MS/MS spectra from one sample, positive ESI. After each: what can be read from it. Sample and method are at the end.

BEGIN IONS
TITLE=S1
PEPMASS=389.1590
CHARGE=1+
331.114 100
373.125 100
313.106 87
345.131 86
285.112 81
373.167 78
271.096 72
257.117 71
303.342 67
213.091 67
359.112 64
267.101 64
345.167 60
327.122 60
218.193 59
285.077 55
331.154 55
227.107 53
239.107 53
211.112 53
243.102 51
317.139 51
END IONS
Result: Reads as metal adduct ion. (p = 0.68). RT = 446 s

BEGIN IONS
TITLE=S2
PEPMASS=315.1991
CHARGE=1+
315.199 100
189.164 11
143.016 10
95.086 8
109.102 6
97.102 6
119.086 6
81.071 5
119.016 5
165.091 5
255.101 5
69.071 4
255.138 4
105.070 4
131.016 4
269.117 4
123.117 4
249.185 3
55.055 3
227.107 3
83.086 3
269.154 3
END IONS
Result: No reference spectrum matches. Formula candidates: C17H31O3S+ 0.88. Under C17H31O3S+: fragments: 249.185 C16H25O2+, 189.164 C14H21+, 165.091 C10H13O2+, 143.016 C6H7O2S+, 131.016 C5H7O2S+, 123.117 C9H15+, 119.086 C9H11+, 119.016 C4H7O2S+, 109.102 C8H13+, 105.070 C8H9+, 97.102 C7H13+, 95.086 C7H11+, 83.086 C6H11+, 81.071 C6H9+, 69.071 C5H9+, 55.055 C4H7+. RT = 473 s

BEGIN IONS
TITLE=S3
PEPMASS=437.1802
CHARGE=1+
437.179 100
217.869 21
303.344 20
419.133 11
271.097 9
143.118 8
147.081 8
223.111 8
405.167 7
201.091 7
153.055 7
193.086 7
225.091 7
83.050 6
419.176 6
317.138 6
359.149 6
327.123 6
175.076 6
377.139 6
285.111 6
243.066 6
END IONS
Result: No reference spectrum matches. No confident formula. Fragments with one fitting formula: 143.118 C7H15N2O+, 83.050 C5H7O+. RT = 470 s

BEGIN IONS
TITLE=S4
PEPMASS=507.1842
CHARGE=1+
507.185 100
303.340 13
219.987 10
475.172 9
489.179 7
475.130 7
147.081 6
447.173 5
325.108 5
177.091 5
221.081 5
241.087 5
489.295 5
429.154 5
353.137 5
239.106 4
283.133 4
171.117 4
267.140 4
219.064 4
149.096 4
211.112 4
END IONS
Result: Tentative composition C23H32NaO11+. (p = 0.54). RT = 449 s.
Assigned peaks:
- m/z 507.185 C23H32NaO11+ (precursor)
- m/z 353.137 C19H22NaO5+
- m/z 267.140 C18H19O2+
- m/z 241.087 C15H13O3+
- m/z 221.081 C12H13O4+
- m/z 219.064 C10H12NaO4+
- m/z 211.112 C15H15O+
- m/z 177.091 C11H13O2+
- m/z 171.117 C13H15+
- m/z 149.096 C10H13O+
- m/z 147.081 C10H11O+

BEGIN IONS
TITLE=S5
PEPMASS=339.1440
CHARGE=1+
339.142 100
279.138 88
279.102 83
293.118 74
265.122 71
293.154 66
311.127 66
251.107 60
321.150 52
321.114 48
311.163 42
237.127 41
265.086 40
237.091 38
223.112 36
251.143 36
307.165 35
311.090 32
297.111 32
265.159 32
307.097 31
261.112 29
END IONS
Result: Ion formula C17H23O7+; adduct and structure open. This ion alone may not settle the call. RT = 452 s

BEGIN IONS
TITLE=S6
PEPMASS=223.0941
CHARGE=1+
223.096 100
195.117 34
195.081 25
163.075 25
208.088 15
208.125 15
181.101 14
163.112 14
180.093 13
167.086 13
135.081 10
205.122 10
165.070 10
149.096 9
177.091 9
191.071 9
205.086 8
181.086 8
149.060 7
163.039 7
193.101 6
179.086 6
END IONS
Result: Tentative composition C10H16NaO4+. The call may need more than this one scan. RT = 459 s

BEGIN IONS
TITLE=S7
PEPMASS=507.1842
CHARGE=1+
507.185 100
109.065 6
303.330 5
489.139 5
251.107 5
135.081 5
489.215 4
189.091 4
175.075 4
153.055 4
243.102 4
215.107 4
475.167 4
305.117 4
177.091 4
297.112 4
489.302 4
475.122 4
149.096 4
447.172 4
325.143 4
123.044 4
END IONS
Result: Tentative composition C23H32NaO11+. (p = 0.56). RT = 471 s.
Assigned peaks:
- m/z 507.185 C23H32NaO11+ (precursor)
- m/z 325.143 C18H22NaO4+
- m/z 305.117 C20H17O3+
- m/z 297.112 C16H18NaO4+
- m/z 251.107 C17H15O2+
- m/z 243.102 C15H15O3+
- m/z 215.107 C14H15O2+
- m/z 189.091 C12H13O2+
- m/z 177.091 C11H13O2+
- m/z 175.075 C11H11O2+
- m/z 153.055 C8H9O3+
- m/z 149.096 C10H13O+
- m/z 135.081 C9H11O+
- m/z 123.044 C7H7O2+
- m/z 109.065 C7H9O+

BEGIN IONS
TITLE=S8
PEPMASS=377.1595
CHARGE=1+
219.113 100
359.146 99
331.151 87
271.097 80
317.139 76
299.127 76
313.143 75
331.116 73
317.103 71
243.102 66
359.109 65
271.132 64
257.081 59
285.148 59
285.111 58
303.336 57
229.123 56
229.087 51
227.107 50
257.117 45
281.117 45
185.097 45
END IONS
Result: Ion formula C20H25O7+; adduct and structure open. (p = 0.96). RT = 453 s.
Assigned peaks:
- m/z 317.139 C18H21O5+ (loss of C2H4O2)
- m/z 317.103 C17H17O6+ (loss of C3H8O)
- m/z 281.117 C18H17O3+ (loss of C2H8O4)
- m/z 271.097 C16H15O4+
- m/z 257.117 C16H17O3+
- m/z 257.081 C15H13O4+
- m/z 243.102 C15H15O3+
- m/z 229.123 C15H17O2+
- m/z 229.087 C14H13O3+
- m/z 227.107 C15H15O2+
- m/z 185.097 C13H13O+

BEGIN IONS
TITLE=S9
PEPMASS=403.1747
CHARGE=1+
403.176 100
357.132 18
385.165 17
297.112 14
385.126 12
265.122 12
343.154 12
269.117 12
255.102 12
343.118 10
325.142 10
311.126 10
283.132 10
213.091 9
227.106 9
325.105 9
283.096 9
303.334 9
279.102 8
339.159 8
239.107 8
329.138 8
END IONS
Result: Ion formula C22H27O7+; adduct and structure open. (p = 0.97). RT = 466 s.
Assigned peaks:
- m/z 403.176 C22H27O7+ (precursor)
- m/z 385.165 C22H25O6+ (loss of H2O)
- m/z 343.154 C20H23O5+ (loss of C2H4O2)
- m/z 343.118 C19H19O6+ (loss of C3H8O)
- m/z 329.138 C19H21O5+ (loss of C3H6O2)
- m/z 297.112 C18H17O4+
- m/z 283.096 C17H15O4+
- m/z 255.102 C16H15O3+
- m/z 239.107 C16H15O2+
- m/z 227.106 C15H15O2+
- m/z 213.091 C14H13O2+

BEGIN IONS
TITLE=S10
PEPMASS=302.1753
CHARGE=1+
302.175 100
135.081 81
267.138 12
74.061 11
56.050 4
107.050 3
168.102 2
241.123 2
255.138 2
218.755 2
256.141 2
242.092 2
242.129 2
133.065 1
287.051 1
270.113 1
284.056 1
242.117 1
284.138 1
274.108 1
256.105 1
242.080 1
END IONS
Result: [M+H]+ of C18H23NO3; best candidate, uncertain: 4-[2-[4-(3-amino-2-hydroxypropoxy)phenyl]propan-2-yl]phenol, CC(C)(c1ccc(O)cc1)c1ccc(OCC(O)CN)cc1. Class: Benzene and substituted derivatives. (p = 0.60). RT = 459 s.
Chance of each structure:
- 4-[2-[4-(3-amino-2-hydroxypropoxy)phenyl]propan-2-yl]phenol, CC(C)(c1ccc(O)cc1)c1ccc(OCC(O)CN)cc1 as [M+H]+ 0.60
- 4-[2-[4-(oxiran-2-ylmethoxy)phenyl]propan-2-yl]phenol, CC(C)(c1ccc(O)cc1)c1ccc(OCC2CO2)cc1 as [M+NH4]+ 0.03
- something else 0.37
Assigned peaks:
- m/z 302.175 C18H24NO3+ (precursor)
- m/z 267.138 C18H19O2+ (loss of H2O + NH3)
- m/z 135.081 C9H11O+
- m/z 107.050 C7H7O+
- m/z 74.061 C3H8NO+
- m/z 56.050 C3H6N+

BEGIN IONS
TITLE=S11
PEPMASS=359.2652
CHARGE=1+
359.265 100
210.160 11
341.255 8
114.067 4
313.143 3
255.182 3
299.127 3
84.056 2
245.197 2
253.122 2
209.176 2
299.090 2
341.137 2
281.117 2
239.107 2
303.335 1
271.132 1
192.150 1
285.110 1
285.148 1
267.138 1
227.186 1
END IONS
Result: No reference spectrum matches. Formula candidates: C17H35N4O4+ 0.78. If right, neutral C17H34N4O4, [M+H]+. Under C17H35N4O4+: peaks explained: 341.255 C17H33N4O3+, 255.182 C12H23N4O2+, 245.197 C11H25N4O2+, 210.160 C11H20N3O+, 209.176 C11H21N4+, 192.150 C11H18N3+, 114.067 C4H8N3O+, 84.056 C3H6N3+. Losses from the precursor: H2O to 341.255. RT = 466 s

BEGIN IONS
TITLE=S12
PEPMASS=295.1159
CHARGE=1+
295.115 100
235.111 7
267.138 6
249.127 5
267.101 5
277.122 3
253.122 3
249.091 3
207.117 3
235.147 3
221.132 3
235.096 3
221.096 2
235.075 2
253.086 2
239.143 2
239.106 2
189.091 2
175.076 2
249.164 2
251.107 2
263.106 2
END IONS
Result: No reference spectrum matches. No confident formula. Losses from the precursor: C2H4O2 to 235.096. RT = 469 s

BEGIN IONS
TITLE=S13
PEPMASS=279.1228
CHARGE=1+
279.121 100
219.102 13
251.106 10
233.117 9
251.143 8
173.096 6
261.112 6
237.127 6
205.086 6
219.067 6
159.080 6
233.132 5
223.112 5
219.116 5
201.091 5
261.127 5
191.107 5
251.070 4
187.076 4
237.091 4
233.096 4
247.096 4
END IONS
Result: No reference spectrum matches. No confident formula. Losses from the precursor: CH4O to 247.096, CH2O2 to 233.117, C2H4O2 to 219.102. RT = 466 s

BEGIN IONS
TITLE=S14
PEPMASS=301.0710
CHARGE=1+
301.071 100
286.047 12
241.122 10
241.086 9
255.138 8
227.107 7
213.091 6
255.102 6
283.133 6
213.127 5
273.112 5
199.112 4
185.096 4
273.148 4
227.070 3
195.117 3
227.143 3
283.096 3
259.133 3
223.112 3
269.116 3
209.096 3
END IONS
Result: Ion formula C16H13O6+; adduct and structure open. RT = 446 s

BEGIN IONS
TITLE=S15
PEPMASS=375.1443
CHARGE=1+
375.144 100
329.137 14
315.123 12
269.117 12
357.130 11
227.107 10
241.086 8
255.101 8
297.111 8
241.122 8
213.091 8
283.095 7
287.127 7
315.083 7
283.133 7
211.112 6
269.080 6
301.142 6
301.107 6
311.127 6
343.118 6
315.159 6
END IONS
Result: C20H23O7+; most likely C20H22O7 as [M+H]+. No structure assigned. A better scan would help confirm this. (p = 0.80). RT = 444 s.
Assigned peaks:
- m/z 375.144 C20H23O7+ (precursor)
- m/z 343.118 C19H19O6+ (loss of CH4O)
- m/z 315.123 C18H19O5+ (loss of C2H4O2)
- m/z 301.107 C17H17O5+ (loss of C3H6O2)
- m/z 283.133 C18H19O3+ (loss of C2H4O4)
- m/z 241.122 C16H17O2+
- m/z 241.086 C15H13O3+
- m/z 227.107 C15H15O2+
- m/z 213.091 C14H13O2+
- m/z 211.112 C15H15O+

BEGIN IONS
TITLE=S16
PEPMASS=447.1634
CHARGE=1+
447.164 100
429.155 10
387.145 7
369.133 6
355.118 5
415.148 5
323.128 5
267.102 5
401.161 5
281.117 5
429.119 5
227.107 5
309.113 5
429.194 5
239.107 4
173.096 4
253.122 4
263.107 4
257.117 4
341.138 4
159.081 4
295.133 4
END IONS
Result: Tentative composition C23H27O9+. A better scan would help confirm this. (p = 0.76). RT = 466 s.
Assigned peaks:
- m/z 447.164 C23H27O9+ (precursor)
- m/z 429.155 C23H25O8+ (loss of H2O)
- m/z 401.161 C22H25O7+ (loss of CH2O2)
- m/z 387.145 C21H23O7+ (loss of C2H4O2)
- m/z 369.133 C21H21O6+ (loss of C2H6O3)
- m/z 355.118 C20H19O6+ (loss of C3H8O3)
- m/z 323.128 C20H19O4+
- m/z 309.113 C19H17O4+
- m/z 281.117 C18H17O3+
- m/z 267.102 C17H15O3+
- m/z 263.107 C18H15O2+
- m/z 257.117 C16H17O3+
- m/z 239.107 C16H15O2+
- m/z 227.107 C15H15O2+
- m/z 173.096 C12H13O+
- m/z 159.081 C11H11O+

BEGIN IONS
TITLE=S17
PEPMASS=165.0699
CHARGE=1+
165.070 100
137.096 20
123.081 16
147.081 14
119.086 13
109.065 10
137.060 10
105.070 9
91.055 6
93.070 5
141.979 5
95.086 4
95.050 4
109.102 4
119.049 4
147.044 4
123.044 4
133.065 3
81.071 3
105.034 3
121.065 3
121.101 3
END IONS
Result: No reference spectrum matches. No confident formula. Fragments with one fitting formula: 91.055 C7H7+. Often a marker: 91.055 (benzyl or tropylium); isomers are possible. RT = 470 s

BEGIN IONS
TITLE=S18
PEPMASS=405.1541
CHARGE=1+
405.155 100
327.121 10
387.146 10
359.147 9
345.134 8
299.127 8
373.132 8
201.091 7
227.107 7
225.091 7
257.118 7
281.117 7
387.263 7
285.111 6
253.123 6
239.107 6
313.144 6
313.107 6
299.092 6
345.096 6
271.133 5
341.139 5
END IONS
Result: Tentative composition C21H25O8+. (p = 0.87). RT = 448 s.
Assigned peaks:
- m/z 405.155 C21H25O8+ (precursor)
- m/z 387.146 C21H23O7+ (loss of H2O)
- m/z 345.134 C19H21O6+ (loss of C2H4O2)
- m/z 341.139 C20H21O5+ (loss of CH2O2 + H2O)
- m/z 313.144 C19H21O4+ (loss of C2H4O4)
- m/z 299.092 C17H15O5+
- m/z 271.133 C17H19O3+
- m/z 257.118 C16H17O3+
- m/z 253.123 C17H17O2+
- m/z 239.107 C16H15O2+
- m/z 227.107 C15H15O2+
- m/z 225.091 C15H13O2+
- m/z 201.091 C13H13O2+

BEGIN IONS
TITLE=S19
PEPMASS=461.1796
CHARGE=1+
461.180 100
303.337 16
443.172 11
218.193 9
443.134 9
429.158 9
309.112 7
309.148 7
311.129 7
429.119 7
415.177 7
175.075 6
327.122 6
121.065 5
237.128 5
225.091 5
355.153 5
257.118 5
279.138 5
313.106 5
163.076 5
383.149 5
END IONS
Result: Tentative composition C24H29O9+. A better scan would help confirm this. (p = 0.61). RT = 465 s.
Assigned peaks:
- m/z 461.180 C24H29O9+ (precursor)
- m/z 443.172 C24H27O8+ (loss of H2O)
- m/z 415.177 C23H27O7+ (loss of CH2O2)
- m/z 311.129 C19H19O4+
- m/z 309.112 C19H17O4+
- m/z 279.138 C19H19O2+
- m/z 257.118 C16H17O3+
- m/z 237.128 C17H17O+
- m/z 225.091 C15H13O2+
- m/z 175.075 C11H11O2+
- m/z 163.076 C10H11O2+
- m/z 121.065 C8H9O+

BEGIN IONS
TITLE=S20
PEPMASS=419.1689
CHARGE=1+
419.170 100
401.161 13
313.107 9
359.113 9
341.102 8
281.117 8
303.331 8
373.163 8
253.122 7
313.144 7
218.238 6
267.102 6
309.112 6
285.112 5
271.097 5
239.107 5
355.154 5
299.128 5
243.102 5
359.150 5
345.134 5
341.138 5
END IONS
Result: Ion formula C22H27O8+; adduct and structure open. A better scan would help confirm this. (p = 0.95). RT = 466 s.
Assigned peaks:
- m/z 419.170 C22H27O8+ (precursor)
- m/z 401.161 C22H25O7+ (loss of H2O)
- m/z 359.150 C20H23O6+ (loss of C2H4O2)
- m/z 359.113 C19H19O7+ (loss of C3H8O)
- m/z 345.134 C19H21O6+ (loss of C3H6O2)
- m/z 341.102 C19H17O6+ (loss of C3H10O2)
- m/z 313.144 C19H21O4+
- m/z 309.112 C19H17O4+
- m/z 285.112 C17H17O4+
- m/z 271.097 C16H15O4+
- m/z 267.102 C17H15O3+
- m/z 243.102 C15H15O3+
- m/z 239.107 C16H15O2+

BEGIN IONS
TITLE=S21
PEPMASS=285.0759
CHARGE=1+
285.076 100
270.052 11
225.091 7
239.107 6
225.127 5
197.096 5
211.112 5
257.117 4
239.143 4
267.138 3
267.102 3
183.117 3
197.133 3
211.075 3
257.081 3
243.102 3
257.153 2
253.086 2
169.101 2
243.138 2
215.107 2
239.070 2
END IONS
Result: C16H13O5+; most likely C16H12O5 as [M+H]+. No structure assigned. RT = 448 s

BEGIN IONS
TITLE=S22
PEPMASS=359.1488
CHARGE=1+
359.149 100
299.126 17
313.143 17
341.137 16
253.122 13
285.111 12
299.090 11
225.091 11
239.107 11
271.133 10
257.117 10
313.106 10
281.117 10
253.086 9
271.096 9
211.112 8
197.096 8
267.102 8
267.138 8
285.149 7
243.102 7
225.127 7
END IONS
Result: Ion formula C20H23O6+; adduct and structure open. RT = 459 s

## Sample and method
Listed for the study as a whole: Synechococcus, environmental samples
Instrument: Orbitrap QExactive HF
Preparation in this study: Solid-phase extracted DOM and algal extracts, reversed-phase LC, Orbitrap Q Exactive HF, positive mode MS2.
Material: marine DOM
Study: DOM Interlab-LCMS 2021 - lab15
